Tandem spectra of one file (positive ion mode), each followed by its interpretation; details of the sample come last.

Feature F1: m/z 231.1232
79.055|6 C6H7+; 83.086|100 C6H11+; 87.081|2; 93.070|6 C7H9+; 95.086|6 C7H11+; 97.065|8 C6H9O+; 111.044|4; 111.081|57 C7H11O+; 121.065|5 C8H9O+; 125.060|12 C7H9O2+; 129.091|12 C7H13O2+; 139.076|11 C8H11O2+; 141.091|4 C8H13O2+; 143.071|9 C7H11O3+; 156.074|2; 157.086|36 C8H13O3+; 169.086|22 C9H13O3+; 175.097|87 C8H15O4+; 187.097|24 C9H15O4+; 213.113|49 C11H17O4+; 231.123|90 C11H19O5+ precursor
Interpretation: A weak lead: MG 8:1;O2, C11H20O6, [M+H-H2O]+. Retention time: 253 s.

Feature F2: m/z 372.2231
87.044|3; 89.060|33 C4H9O2+ (piece *CCOCCO); 103.039|3; 117.055|100 C5H9O3+; 133.086|23; 161.081|10 C7H13O4+; 177.112|6; 355.197|10 C15H31O9+
Interpretation: Likely COC(=O)COCCOCCOCCOCCOCCOCCO (C15H30O9, [M+NH4]+). Class: Carboxylic acids and derivatives. Retention time: 244 s.
Candidates for C15H30O9 [M+NH4]+, with the chance of each: 73% COC(=O)COCCOCCOCCOCCOCCOCCO; 5% O=C(O)CCOCCOCCOCCOCCOCCOCCO; 22% something else

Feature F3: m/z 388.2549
87.044|6 C4H7O2+; 89.060|100 C4H9O2+; 107.071|2; 131.071|2; 133.086|71; 177.113|21; 221.139|2; 283.176|4; 285.181|2; 327.202|3; 371.229|24 C16H35O9+
Interpretation: [M+NH4]+ of C16H34O9; best candidate, uncertain: Octaethylene glycol, OCCOCCOCCOCCOCCOCCOCCOCCO. Retention time: 237 s.
Candidates for C16H34O9 [M+NH4]+, with the chance of each: 59% Octaethylene glycol, OCCOCCOCCOCCOCCOCCOCCOCCO; 41% something else

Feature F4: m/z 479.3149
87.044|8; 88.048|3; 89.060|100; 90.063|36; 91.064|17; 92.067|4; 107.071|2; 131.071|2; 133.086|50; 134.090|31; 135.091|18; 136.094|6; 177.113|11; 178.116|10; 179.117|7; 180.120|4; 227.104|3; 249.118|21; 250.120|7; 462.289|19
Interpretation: Precursor loses NH3 to 462.289. Low-mass fragments fit 89.060 C4H9O2+, 87.044 C4H7O2+. Commonly read as 89.060 (polyethylene glycol unit), though other structures fit. Retention time: 243 s.

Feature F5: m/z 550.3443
87.044|17 C4H7O2+; 89.060|100 C4H9O2+; 99.044|3; 101.060|16 C5H9O2+; 107.071|3; 131.071|5 C6H11O3+; 133.086|77; 145.086|14 C7H13O3+; 163.097|2; 175.097|3; 177.113|20; 189.113|4 C9H17O4+; 195.123|5 C8H19O5+; 207.123|2; 215.129|2; 221.139|3; 239.149|5 C10H23O6+; 283.176|5 C12H27O7+; 533.318|12 C23H49O13+
Interpretation: [M+NH4]+ of C23H48O13; a weak lead is OCCOCCOCCOCC(COCCOCCO)(COCCOCCO)COCCOCCO or something close to it. Retention time: 240 s.

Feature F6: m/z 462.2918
87.044|100 C4H7O2+; 89.060|94 C4H9O2+; 103.039|7 C4H7O3+; 103.076|14 C5H11O2+; 107.071|4; 119.071|3; 121.086|6 C5H13O3+; 131.071|37 C6H11O3+; 133.086|65; 163.097|10 C7H15O4+; 175.097|21 C8H15O4+; 177.113|18; 195.123|5 C8H19O5+; 207.123|8 C9H19O5+; 209.139|4 C9H21O5+; 219.123|5 C10H19O5+; 221.139|3; 239.149|10 C10H23O6+; 283.176|12 C12H27O7+; 295.176|5; 313.186|4 C13H29O8+; 327.202|8 C14H31O8+
Interpretation: [M+NH4]+ of C19H40O11; a weak lead is OCCOCCOCCOCCOCCOCCOCCOCCOCCOCO or something close to it. Retention time: 240 s.

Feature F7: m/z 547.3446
87.044|48 C4H7O2+; 89.060|100 C4H9O2+; 101.060|7 C5H9O2+; 103.039|24 C4H7O3+; 114.092|23 C6H12NO+; 116.071|56 C5H10NO2+; 131.071|9 C6H11O3+; 133.086|58; 160.097|29 C7H14NO3+; 177.113|13; 204.124|63 C9H18NO4+; 220.155|15 C10H22NO4+; 248.150|70 C11H22NO5+; 264.181|17 C12H26NO5+; 292.176|88 C13H26NO6+; 308.207|9 C14H30NO6+; 336.203|79; 380.229|42; 424.255|20; 502.323|17 C22H48NO11+; 512.308|59 C23H46NO11+; 530.318|47 C23H48NO12+
Interpretation: Ion C23H51N2O12+, likely [M+NH4]+ of C23H47NO12; structure open. Retention time: 248 s.

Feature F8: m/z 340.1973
87.044|32 C4H7O2+; 89.060|38 C4H9O2+; 103.039|100 C4H7O3+; 103.075|5 C5H11O2+; 107.071|3; 121.086|5 C5H13O3+; 131.071|13 C6H11O3+; 133.086|37; 147.065|16 C6H11O4+; 163.097|3; 175.097|7 C8H15O4+; 177.112|4; 191.092|7 C8H15O5+; 207.123|7 C9H19O5+; 235.118|8 C10H19O6+; 295.176|2; 313.186|3; 323.171|7 C14H27O8+; 340.197|23 C14H30NO8+ precursor
Interpretation: [M+NH4]+ of C14H26O8; best candidate, uncertain: 1,4,7,10,13,16,19-heptaoxacyclohenicosan-2-one, O=C1COCCOCCOCCOCCOCCOCCO1. Retention time: 243 s.
Candidates for C14H26O8 [M+NH4]+, with the chance of each: 64% 1,4,7,10,13,16,19-heptaoxacyclohenicosan-2-one, O=C1COCCOCCOCCOCCOCCOCCO1; 36% something else

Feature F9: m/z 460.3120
87.044|21 C4H7O2+; 89.060|52 C4H9O2+; 103.039|100 C4H7O3+; 103.075|4 C5H11O2+; 121.086|3; 131.071|8 C6H11O3+; 133.050|3; 133.086|40; 147.065|18 C6H11O4+; 161.045|28 C6H9O5+; 163.097|4 C7H15O4+; 175.097|3; 177.112|11; 191.092|17 C8H15O5+; 205.071|10 C8H13O6+; 207.123|3; 235.118|8 C10H19O6+; 249.097|5 C10H17O7+; 293.124|3; 415.255|4; 425.203|3; 443.213|7
Interpretation: Ion C20H46NO10+, likely [M+NH4]+ of C20H42O10; structure open. Retention time: 235 s.
Candidates for C20H42O10 [M+NH4]+, with the chance of each: 12% PEG-10EO, CCOCCOCCOCCOCCOCCOCCOCCOCCOCCO; 88% something else

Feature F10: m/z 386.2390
87.044|100 C4H7O2+; 89.060|39 C4H9O2+; 95.049|3; 103.039|15 C4H7O3+; 113.060|8 C6H9O2+; 117.055|21 C5H9O3+; 117.091|4; 131.071|29 C6H11O3+; 133.086|23; 157.087|2; 175.061|5 C7H11O5+; 175.097|7 C8H15O4+; 177.113|5; 191.092|3; 201.112|3; 219.123|15; 283.176|6 C12H27O7+; 307.176|7 C14H27O7+
Interpretation: Ion C16H36NO9+, likely [M+NH4]+ of C16H32O9; structure open. Retention time: 246 s.
Candidates for C16H32O9 [M+NH4]+, with the chance of each: 13% COC(=O)CCOCCOCCOCCOCCOCCOCCO; 87% something else

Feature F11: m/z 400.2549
87.044|30 C4H7O2+; 89.060|100 C4H9O2+; 99.044|14 C5H7O2+; 101.060|32 C5H9O2+; 103.039|73 C4H7O3+; 117.055|32 C5H9O3+; 131.071|15 C6H11O3+; 133.086|74; 145.086|73 C7H13O3+; 147.065|8 C6H11O4+; 175.097|8 C8H15O4+; 177.113|26; 189.112|22 C9H17O4+; 269.160|7 C11H25O7+; 279.145|5; 297.155|46 C12H25O8+; 319.118|6; 355.197|9 C15H31O9+; 365.124|9; 383.132|5; 383.228|36 C17H35O9+; 400.254|6 C17H38NO9+ precursor
Interpretation: [M+NH4]+ of C17H34O9; a weak lead is CCOC(=O)CCOCCOCCOCCOCCOCCOCCO or something close to it. Retention time: 247 s.
Candidates for C17H34O9 [M+NH4]+, with the chance of each: 23% CCOC(=O)CCOCCOCCOCCOCCOCCOCCO; 77% something else

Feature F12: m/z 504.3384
87.044|23 C4H7O2+; 89.060|64 C4H9O2+; 103.039|100 C4H7O3+; 103.075|4; 121.086|2; 131.071|7 C6H11O3+; 133.050|5 C5H9O4+; 133.086|47; 147.065|15 C6H11O4+; 161.045|41 C6H9O5+; 163.097|3; 175.097|3; 177.113|13; 191.092|17 C8H15O5+; 205.071|11 C8H13O6+; 207.123|3; 235.118|7 C10H19O6+; 249.097|6 C10H17O7+; 293.124|3; 327.202|2; 487.239|6
Interpretation: Ion C22H50NO11+, likely [M+NH4]+ of C22H46O11; structure open. Class: Organooxygen compounds. Retention time: 249 s.
Candidates for C22H46O11 [M+NH4]+, with the chance of each: 30% CCOCCOCCOCCOCCOCCOCCOCCOCCOCCOCCO; 70% something else

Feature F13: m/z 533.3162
87.044|13 C4H7O2+; 89.060|100 C4H9O2+; 99.044|3; 101.060|13 C5H9O2+; 103.039|4 C4H7O3+; 107.071|3; 131.071|3; 133.086|64; 145.086|8 C7H13O3+; 177.113|16
Interpretation: [M+H]+ of C23H48O13; a weak lead is OCCOCCOCCOCC(COCCOCCO)(COCCOCCO)COCCOCCO or something close to it. Retention time: 245 s.

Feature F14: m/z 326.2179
87.044|95 C4H7O2+; 88.048|33; 89.060|100 C4H9O2+; 90.063|3; 99.044|2; 103.039|2; 107.070|2; 115.076|2; 131.071|4; 133.086|71; 177.113|12; 221.139|5 C10H21O5+; 262.111|2; 280.120|2; 308.115|4; 308.152|2; 309.191|3; 326.218|52 C14H32NO7+ precursor
Interpretation: Ion C14H32NO7+, likely [M+NH4]+ of C14H28O7; structure open. Retention time: 242 s.
Candidates for C14H28O7 [M+NH4]+, with the chance of each: 13% CCOCCOCCOCCOCCOCCOC(C)=O; 4% CCOC(COCCOCCOCCOC(C)=O)OCC (in silico); 3% 21-Crown-7, C1COCCOCCOCCOCCOCCOCCO1; 80% something else

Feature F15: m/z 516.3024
83.049|11 C5H7O+; 87.044|44 C4H7O2+; 89.060|100 C4H9O2+; 95.049|5 C6H7O+; 99.044|38 C5H7O2+; 111.044|28 C6H7O2+; 125.060|10 C7H9O2+; 129.055|7 C6H9O3+; 131.071|8 C6H11O3+; 133.086|65; 137.060|5 C8H9O2+; 151.097|5 C6H15O4+; 155.071|25 C8H11O3+; 173.081|10 C8H13O4+; 175.097|5 C8H15O4+; 177.113|14; 195.123|5 C8H19O5+; 199.097|6 C10H15O4+; 243.124|5 C12H19O5+; 261.134|8 C12H21O6+; 305.160|9; 499.276|41 C22H43O12+
Interpretation: Best ion formula, uncertain: C22H46NO12+. Retention time: 240 s.
Candidates for C22H42O12 [M+NH4]+, with the chance of each: 28% OCCOCCOCCOCCOC1COC2C(OCCOCCOCCOCCO)COC12; 6% O=C(CCCCC(=O)OCCOCCOCCOCCO)OCCOCCOCCOCCO; 3% OCCOCCOCCOCCOCCOC1COC2C(OCCOCCOCCO)COC12 (in silico); 63% something else

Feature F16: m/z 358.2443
87.044|3; 89.060|75 C4H9O2+; 103.076|100 C5H11O2+ (piece *CCOCCOC); 133.086|54; 147.102|41 C7H15O3+ (piece *CCOCCOCCOC); 177.113|16; 221.139|2; 253.165|2; 297.191|3; 341.218|34 C15H33O8+; 358.243|2 C15H36NO8+ precursor
Interpretation: Likely COCCOCCOCCOCCOCCOCCOCCO (C15H32O8, [M+NH4]+). Retention time: 236 s.
Candidates for C15H32O8 [M+NH4]+, with the chance of each: 76% COCCOCCOCCOCCOCCOCCOCCO; 24% something else

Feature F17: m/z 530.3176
87.044|10 C4H7O2+; 89.060|38 C4H9O2+; 99.044|6 C5H7O2+; 103.039|15 C4H7O3+; 111.044|6 C6H7O2+; 114.092|31 C6H12NO+; 116.071|25 C5H10NO2+; 133.086|16; 160.097|23 C7H14NO3+; 176.128|7 C8H18NO3+; 204.123|50 C9H18NO4+; 220.155|21 C10H22NO4+; 248.150|75 C11H22NO5+; 264.181|23 C12H26NO5+; 292.176|100 C13H26NO6+; 308.207|14 C14H30NO6+; 336.202|89 C15H30NO7+; 380.229|42 C17H34NO8+; 424.255|14 C19H38NO9+; 502.323|16 C22H48NO11+; 512.307|18 C23H46NO11+; 530.319|11 C23H48NO12+ precursor
Interpretation: Best ion formula, uncertain: C23H48NO12+. Retention time: 247 s.

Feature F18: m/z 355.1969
87.044|4; 89.060|33 C4H9O2+; 103.039|3; 117.055|100 C5H9O3+; 133.086|17; 161.081|6 C7H13O4+; 177.112|3
Interpretation: [M+H]+ of C15H30O9; best candidate, uncertain: COC(=O)COCCOCCOCCOCCOCCOCCO. Retention time: 244 s.
Candidates for C15H30O9 [M+H]+, with the chance of each: 62% COC(=O)COCCOCCOCCOCCOCCOCCO; 38% something else

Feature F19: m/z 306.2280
182.154|29; 200.165|82 C11H22NO2+; 306.229|100 C15H32NO5+ precursor
Interpretation: Ion C15H32NO5+, likely [M+H]+ of C15H31NO5; structure open. Retention time: 242 s.
Candidates for C15H31NO5 [M+H]+, with the chance of each: 10% 9-hydroxy-N-[2-[2-(2-hydroxyethoxy)ethoxy]ethyl]nonanamide, O=C(CCCCCCCCO)NCCOCCOCCO; 90% something else

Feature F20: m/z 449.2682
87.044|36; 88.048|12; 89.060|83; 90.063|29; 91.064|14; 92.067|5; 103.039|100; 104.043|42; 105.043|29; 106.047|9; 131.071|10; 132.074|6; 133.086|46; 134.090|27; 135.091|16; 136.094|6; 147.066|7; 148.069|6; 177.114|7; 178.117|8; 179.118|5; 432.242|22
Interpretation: Candidate ion formulas, none certain: C21H41N2O6S+ 0.21. Precursor loses NH3 to 432.242. Low-mass fragments fit 147.066 C6H11O4+, 131.071 C6H11O3+, 103.039 C4H7O3+, 89.060 C4H9O2+, 87.044 C4H7O2+. Commonly read as 89.060 (polyethylene glycol unit), though other structures fit. Retention time: 237 s.

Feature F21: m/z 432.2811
87.044|10 C4H7O2+; 89.060|100 C4H9O2+ (piece *CCOCCO); 107.071|2; 131.071|3; 133.086|68; 177.113|20; 221.139|3; 327.202|2; 371.228|2; 415.255|17 C18H39O10+
Interpretation: Likely Nonaethylene glycol, OCCOCCOCCOCCOCCOCCOCCOCCOCCO (C18H38O10, [M+NH4]+). Retention time: 246 s.
Candidates for C18H38O10 [M+NH4]+, with the chance of each: 72% Nonaethylene glycol, OCCOCCOCCOCCOCCOCCOCCOCCOCCO; 28% something else

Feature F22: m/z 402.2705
87.044|5 C4H7O2+; 89.060|81 C4H9O2+; 103.039|2; 103.076|100 C5H11O2+ (piece *CCOCCOC); 133.086|61; 147.102|38 C7H15O3+ (piece *CCOCCOCCOC); 177.113|17; 191.128|2; 221.139|3; 385.244|23 C17H37O9+
Interpretation: Likely COCCOCCOCCOCCOCCOCCOCCOCCO (C17H36O9, [M+NH4]+). Retention time: 253 s.
Candidates for C17H36O9 [M+NH4]+, with the chance of each: 77% COCCOCCOCCOCCOCCOCCOCCOCCO; 23% something else

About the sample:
Source given for the study: environmental samples
Mass spectrometer: Q Exactive
Preparation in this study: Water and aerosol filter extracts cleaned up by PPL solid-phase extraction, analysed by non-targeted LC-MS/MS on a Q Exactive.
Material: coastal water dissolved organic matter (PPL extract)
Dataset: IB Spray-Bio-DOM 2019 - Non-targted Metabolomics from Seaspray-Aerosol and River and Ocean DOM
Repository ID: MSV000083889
